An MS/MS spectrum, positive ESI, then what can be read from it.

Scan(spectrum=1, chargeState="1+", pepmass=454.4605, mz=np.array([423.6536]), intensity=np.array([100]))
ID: Ion formula probably C29H60NO2+. Some main peaks are unassigned, so the spectrum may be mixed. Retention 64.8 min.

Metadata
Organism or sample type: Homo sapiens
Instrument: LTQ Orbitrap Velos
Treatment: icMERS-CoV infection
Method: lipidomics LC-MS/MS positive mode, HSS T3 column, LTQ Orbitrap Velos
Material: primary human airway epithelial cells
Time: 0 h
Study: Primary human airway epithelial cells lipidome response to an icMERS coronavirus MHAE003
